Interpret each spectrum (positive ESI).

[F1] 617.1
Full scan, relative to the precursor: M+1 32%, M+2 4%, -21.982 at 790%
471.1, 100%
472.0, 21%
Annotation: Ion formula C27H30NaO15+; adduct and structure open. Another ion of the same compound would help confirm this. Elutes at 33.0 min. Energy setting: 35.

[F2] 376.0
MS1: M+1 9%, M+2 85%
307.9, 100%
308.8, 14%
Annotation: Ion formula probably C15H17Cl3N3O2+. A better scan would help confirm this. Elutes at 33.5 min. Energy setting: 35.

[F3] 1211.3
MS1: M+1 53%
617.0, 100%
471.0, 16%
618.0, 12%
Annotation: Ion formula probably C54H60NaO30+. The call may need more than this one scan. Elutes at 33.1 min. Energy setting: 35.

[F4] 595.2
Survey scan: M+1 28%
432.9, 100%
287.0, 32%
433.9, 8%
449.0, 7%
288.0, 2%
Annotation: Ion formula C27H31O15+; adduct and structure open. A better scan would help confirm this. Elutes at 33.8 min. Energy setting: 35.

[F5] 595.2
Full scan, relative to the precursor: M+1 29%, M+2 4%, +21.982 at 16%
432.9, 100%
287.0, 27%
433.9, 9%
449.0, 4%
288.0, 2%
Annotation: Ion formula C27H31O15+; adduct and structure open. A better scan would help confirm this. Elutes at 33.3 min. Energy setting: 35.

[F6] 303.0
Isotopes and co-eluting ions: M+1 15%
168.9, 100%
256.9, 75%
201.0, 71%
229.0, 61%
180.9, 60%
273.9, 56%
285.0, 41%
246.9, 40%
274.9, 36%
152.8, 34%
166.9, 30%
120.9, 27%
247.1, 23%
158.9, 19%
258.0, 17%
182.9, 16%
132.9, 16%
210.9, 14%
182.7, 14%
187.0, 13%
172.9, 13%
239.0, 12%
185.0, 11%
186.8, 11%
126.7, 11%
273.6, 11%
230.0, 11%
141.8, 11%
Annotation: Ion formula C15H11O7+; adduct and structure open. May be an in-source fragment. Elutes at 33.8 min. Energy setting: 35.

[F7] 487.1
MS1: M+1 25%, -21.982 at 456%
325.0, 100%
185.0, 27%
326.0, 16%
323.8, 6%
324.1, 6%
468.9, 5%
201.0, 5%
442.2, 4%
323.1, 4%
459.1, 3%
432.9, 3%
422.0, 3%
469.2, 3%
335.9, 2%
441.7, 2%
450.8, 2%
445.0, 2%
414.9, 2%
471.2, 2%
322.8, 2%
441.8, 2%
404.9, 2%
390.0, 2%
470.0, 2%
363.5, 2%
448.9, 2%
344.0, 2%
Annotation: Ion formula probably C21H20NaO12+. Another ion of the same compound would help confirm this. Elutes at 33.5 min. Energy setting: 35.

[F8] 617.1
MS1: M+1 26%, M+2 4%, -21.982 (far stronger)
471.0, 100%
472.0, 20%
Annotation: Ion formula C27H30NaO15+; adduct and structure open. Another ion of the same compound would help confirm this. Elutes at 33.1 min. Energy setting: 35.

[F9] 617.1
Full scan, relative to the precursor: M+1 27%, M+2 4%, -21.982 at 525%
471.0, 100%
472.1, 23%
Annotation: Ion formula C27H30NaO15+; adduct and structure open. Another ion of the same compound would help confirm this. Elutes at 33.3 min. Energy setting: 35.

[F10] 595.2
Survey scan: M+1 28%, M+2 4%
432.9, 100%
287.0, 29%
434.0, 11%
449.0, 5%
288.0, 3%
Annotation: Ion formula C27H31O15+; adduct and structure open. A better scan would help confirm this. Elutes at 33.1 min. Energy setting: 35.

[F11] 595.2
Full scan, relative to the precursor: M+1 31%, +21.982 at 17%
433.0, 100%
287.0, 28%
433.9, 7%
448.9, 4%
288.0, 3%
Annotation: Ion formula C27H31O15+; adduct and structure open. A better scan would help confirm this. Elutes at 33.0 min. Energy setting: 35.

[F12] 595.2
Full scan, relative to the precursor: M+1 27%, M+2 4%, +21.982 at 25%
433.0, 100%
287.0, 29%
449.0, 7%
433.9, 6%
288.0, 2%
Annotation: Ion formula C27H31O15+; adduct and structure open. A better scan would help confirm this. Elutes at 33.4 min. Energy setting: 35.

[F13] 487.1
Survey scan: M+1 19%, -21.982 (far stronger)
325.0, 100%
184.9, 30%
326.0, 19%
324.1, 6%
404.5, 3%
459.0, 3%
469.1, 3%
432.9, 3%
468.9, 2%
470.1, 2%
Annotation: Ion formula probably C21H20NaO12+. Another ion of the same compound would help confirm this. Elutes at 33.7 min. Energy setting: 35.

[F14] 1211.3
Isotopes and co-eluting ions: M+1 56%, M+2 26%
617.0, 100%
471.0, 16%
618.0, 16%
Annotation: Ion formula probably C54H60NaO30+. The call may need more than this one scan. Elutes at 33.3 min. Energy setting: 35.

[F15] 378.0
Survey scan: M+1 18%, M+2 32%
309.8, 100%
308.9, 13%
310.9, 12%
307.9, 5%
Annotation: Ion formula probably C15H17Cl3N3O2+. The selected precursor is its M+2 isotope peak. Elutes at 33.5 min. Energy setting: 35.

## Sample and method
Organism listed for the study: Lotus japonicus
Instrument: LTQ-FT (Thermo Fisher Scientific)
Sample metadata: ecotype: B-129; tissue: stem; organism: Lotus japonicus
Study: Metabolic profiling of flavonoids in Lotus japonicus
